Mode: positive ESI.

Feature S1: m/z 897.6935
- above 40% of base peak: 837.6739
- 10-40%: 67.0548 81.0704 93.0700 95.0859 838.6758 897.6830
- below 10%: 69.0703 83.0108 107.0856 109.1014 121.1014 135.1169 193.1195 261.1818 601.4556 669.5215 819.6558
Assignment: Fragments with one fitting formula: 109.1014 C8H13+, 107.0856 C8H11+, 95.0859 C7H11+, 93.0700 C7H9+, 81.0704 C6H9+, 69.0703 C5H9+, 67.0548 C5H7+. It comes off at 10.1 min.

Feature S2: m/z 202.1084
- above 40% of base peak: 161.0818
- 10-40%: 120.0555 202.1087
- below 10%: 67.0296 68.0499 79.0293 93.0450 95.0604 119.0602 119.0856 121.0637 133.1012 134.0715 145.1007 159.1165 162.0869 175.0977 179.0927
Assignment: Fragments with one fitting formula: 120.0555 C6H6N3+, 79.0293 C4H3N2+. It comes off at 10.1 min.

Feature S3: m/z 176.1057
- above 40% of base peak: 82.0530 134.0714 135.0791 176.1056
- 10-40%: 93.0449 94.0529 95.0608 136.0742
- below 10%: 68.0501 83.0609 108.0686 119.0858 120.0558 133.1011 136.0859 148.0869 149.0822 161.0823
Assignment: Fragments with one fitting formula: 161.0823 C8H9N4+, 149.0822 C7H9N4+, 148.0869 C8H10N3+, 134.0714 C7H8N3+, 120.0558 C6H6N3+, 119.0858 C9H11+. It comes off at 10.1 min.

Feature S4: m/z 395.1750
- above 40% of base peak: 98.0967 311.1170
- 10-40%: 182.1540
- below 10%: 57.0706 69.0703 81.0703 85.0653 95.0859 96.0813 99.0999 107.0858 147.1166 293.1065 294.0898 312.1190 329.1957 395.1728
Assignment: Fragments with one fitting formula: 98.0967 C6H12N+. It comes off at 10.1 min.

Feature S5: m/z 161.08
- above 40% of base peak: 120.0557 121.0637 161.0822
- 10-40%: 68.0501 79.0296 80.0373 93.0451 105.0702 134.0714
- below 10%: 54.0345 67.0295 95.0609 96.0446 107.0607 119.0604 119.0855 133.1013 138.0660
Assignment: Fragments with one fitting formula: 107.0607 C6H7N2+, 96.0446 C5H6NO+, 95.0609 C5H7N2+, 93.0451 C5H5N2+, 79.0296 C4H3N2+, 68.0501 C4H6N+, 67.0295 C3H3N2+, 54.0345 C3H4N+. It comes off at 10.1 min.

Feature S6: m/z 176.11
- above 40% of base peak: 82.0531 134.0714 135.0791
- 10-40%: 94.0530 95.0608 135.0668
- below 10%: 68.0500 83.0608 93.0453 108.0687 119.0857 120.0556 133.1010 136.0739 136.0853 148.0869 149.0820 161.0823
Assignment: Unknown. It comes off at 10.1 min.

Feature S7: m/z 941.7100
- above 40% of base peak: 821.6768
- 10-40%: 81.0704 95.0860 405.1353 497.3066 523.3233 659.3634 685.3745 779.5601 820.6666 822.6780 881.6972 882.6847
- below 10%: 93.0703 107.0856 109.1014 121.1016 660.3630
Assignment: Fragments with one fitting formula: 109.1014 C8H13+, 107.0856 C8H11+, 95.0860 C7H11+, 93.0703 C7H9+, 81.0704 C6H9+. It comes off at 10.1 min.

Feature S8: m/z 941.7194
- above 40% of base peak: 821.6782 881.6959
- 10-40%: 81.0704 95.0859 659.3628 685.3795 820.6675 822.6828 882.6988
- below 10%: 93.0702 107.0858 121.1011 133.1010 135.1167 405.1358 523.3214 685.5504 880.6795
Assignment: Fragments with one fitting formula: 107.0858 C8H11+, 95.0859 C7H11+, 93.0702 C7H9+, 81.0704 C6H9+. It comes off at 10.0 min.

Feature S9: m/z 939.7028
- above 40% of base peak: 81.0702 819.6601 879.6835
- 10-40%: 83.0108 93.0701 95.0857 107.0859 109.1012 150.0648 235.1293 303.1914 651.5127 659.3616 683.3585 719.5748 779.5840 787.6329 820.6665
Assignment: Fragments with one fitting formula: 109.1012 C8H13+, 107.0859 C8H11+, 95.0857 C7H11+, 93.0701 C7H9+, 81.0702 C6H9+. It comes off at 10.0 min.

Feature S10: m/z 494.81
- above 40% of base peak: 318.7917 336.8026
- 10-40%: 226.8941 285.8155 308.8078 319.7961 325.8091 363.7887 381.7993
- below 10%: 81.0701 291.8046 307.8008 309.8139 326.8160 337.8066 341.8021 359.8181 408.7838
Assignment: Likely inorganic or metal-containing ion. It comes off at 10.1 min.

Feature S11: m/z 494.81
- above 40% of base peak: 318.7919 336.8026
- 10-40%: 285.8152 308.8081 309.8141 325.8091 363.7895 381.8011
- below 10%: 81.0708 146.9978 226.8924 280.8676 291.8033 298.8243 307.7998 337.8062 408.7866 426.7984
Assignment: Likely inorganic or metal-containing ion. It comes off at 10.0 min.

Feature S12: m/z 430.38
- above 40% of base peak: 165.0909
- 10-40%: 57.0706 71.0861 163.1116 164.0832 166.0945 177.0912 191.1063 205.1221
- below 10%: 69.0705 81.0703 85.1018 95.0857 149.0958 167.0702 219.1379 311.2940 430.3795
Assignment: Fragments with one fitting formula: 95.0857 C7H11+, 85.1018 C6H13+, 71.0861 C5H11+, 69.0705 C5H9+, 57.0706 C4H9+. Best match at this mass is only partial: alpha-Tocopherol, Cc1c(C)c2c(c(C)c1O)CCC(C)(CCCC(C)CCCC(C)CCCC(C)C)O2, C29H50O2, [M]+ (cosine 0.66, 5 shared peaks). It comes off at 10.1 min.

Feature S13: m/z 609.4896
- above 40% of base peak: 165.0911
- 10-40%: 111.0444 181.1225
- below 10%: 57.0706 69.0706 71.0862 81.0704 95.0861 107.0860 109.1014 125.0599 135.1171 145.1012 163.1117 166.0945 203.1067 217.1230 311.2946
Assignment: Fragments with one fitting formula: 163.1117 C11H15O+, 111.0444 C6H7O2+. It comes off at 10.1 min.

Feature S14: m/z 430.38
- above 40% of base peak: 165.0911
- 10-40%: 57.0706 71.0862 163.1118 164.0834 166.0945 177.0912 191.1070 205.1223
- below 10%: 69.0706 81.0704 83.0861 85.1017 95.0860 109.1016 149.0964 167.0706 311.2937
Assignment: Fragments with one fitting formula: 163.1118 C11H15O+, 149.0964 C10H13O+, 95.0860 C7H11+, 85.1017 C6H13+, 81.0704 C6H9+, 71.0862 C5H11+, 57.0706 C4H9+. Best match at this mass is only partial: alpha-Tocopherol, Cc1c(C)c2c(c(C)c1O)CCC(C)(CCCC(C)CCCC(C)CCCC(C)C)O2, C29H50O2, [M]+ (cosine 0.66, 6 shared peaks). It comes off at 10.1 min.

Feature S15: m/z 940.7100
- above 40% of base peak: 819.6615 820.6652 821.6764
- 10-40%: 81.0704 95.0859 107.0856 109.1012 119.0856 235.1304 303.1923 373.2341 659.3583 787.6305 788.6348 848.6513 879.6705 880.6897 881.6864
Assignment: Fragments with one fitting formula: 119.0856 C9H11+, 109.1012 C8H13+, 107.0856 C8H11+, 95.0859 C7H11+, 81.0704 C6H9+. It comes off at 10.1 min.

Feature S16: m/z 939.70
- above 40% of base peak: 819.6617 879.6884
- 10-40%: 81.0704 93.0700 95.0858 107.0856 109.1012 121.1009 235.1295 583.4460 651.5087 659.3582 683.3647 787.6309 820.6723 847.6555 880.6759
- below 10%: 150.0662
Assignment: Fragments with one fitting formula: 109.1012 C8H13+, 107.0856 C8H11+, 95.0858 C7H11+, 93.0700 C7H9+, 81.0704 C6H9+. It comes off at 10.1 min.

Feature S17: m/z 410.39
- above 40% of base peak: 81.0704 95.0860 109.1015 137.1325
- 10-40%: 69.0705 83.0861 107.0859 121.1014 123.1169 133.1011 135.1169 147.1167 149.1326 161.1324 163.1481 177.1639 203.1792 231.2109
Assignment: Fragments with one fitting formula: 163.1481 C12H19+, 161.1324 C12H17+, 149.1326 C11H17+, 147.1167 C11H15+, 137.1325 C10H17+, 123.1169 C9H15+, 109.1015 C8H13+, 107.0859 C8H11+, 95.0860 C7H11+, 83.0861 C6H11+, 81.0704 C6H9+, 69.0705 C5H9+. It comes off at 10.1 min.

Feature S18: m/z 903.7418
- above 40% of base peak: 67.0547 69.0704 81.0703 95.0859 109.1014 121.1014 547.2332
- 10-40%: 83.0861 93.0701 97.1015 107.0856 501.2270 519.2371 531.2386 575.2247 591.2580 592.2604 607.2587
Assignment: Fragments with one fitting formula: 109.1014 C8H13+, 107.0856 C8H11+, 97.1015 C7H13+, 95.0859 C7H11+, 93.0701 C7H9+, 83.0861 C6H11+, 81.0703 C6H9+, 69.0704 C5H9+, 67.0547 C5H7+. It comes off at 10.1 min.

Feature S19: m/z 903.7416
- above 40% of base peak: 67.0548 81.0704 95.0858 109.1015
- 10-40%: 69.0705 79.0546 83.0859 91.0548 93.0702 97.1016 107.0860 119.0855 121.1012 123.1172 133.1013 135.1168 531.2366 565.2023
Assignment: Fragments with one fitting formula: 123.1172 C9H15+, 119.0855 C9H11+, 109.1015 C8H13+, 107.0860 C8H11+, 97.1016 C7H13+, 95.0858 C7H11+, 93.0702 C7H9+, 91.0548 C7H7+, 83.0859 C6H11+, 81.0704 C6H9+, 79.0546 C6H7+, 69.0705 C5H9+, 67.0548 C5H7+. It comes off at 10.0 min.

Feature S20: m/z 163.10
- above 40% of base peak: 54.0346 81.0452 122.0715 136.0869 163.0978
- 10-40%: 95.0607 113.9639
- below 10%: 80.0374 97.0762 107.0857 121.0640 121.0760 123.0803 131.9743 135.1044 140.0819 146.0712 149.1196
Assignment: Fragments with one fitting formula: 123.0803 C8H11O+, 122.0715 C6H8N3+, 95.0607 C5H7N2+, 81.0452 C4H5N2+, 54.0346 C3H4N+. It comes off at 10.1 min.

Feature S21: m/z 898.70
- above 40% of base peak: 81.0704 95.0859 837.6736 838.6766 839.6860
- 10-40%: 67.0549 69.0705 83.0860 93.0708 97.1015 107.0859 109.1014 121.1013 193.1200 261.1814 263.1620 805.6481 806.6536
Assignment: Ion formula probably C57H94NaO6+. The selected precursor is its M+1 isotope peak. It comes off at 10.0 min.

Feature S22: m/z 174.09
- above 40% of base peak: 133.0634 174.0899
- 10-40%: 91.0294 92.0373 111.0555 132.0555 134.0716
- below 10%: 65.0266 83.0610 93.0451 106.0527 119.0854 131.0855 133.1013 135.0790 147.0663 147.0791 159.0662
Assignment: Fragments with one fitting formula: 134.0716 C7H8N3+, 132.0555 C7H6N3+, 131.0855 C10H11+, 119.0854 C9H11+. It comes off at 10.1 min.

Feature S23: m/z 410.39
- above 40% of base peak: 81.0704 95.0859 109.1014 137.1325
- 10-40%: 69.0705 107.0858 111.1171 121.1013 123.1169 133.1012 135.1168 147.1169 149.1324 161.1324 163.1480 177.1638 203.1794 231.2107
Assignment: Fragments with one fitting formula: 163.1480 C12H19+, 161.1324 C12H17+, 149.1324 C11H17+, 147.1169 C11H15+, 137.1325 C10H17+, 123.1169 C9H15+, 111.1171 C8H15+, 109.1014 C8H13+, 107.0858 C8H11+, 95.0859 C7H11+, 81.0704 C6H9+, 69.0705 C5H9+. It comes off at 10.0 min.

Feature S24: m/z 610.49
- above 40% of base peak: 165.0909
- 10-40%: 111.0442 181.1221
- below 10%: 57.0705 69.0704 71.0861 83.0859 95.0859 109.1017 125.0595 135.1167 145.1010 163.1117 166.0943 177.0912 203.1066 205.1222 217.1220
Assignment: Fragments with one fitting formula: 111.0442 C6H7O2+. It comes off at 10.1 min.

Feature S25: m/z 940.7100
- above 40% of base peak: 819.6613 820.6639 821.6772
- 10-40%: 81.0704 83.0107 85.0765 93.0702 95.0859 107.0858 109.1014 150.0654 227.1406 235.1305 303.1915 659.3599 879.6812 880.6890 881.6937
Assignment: Fragments with one fitting formula: 109.1014 C8H13+, 107.0858 C8H11+, 95.0859 C7H11+, 93.0702 C7H9+, 85.0765 C4H9N2+, 81.0704 C6H9+. It comes off at 10.0 min.

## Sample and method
Sample origin: Euphorbiaceae
Acquired on: Q-Exactive Plus
Preparation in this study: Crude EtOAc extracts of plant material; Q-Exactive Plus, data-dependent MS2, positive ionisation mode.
Method: Q-Exactive Plus, ddMS2, positive mode
Material: plant crude extract
Extract: ethyl acetate
Setting: New Caledonia
Dataset: New Caledonian Euphorbiaceae part1
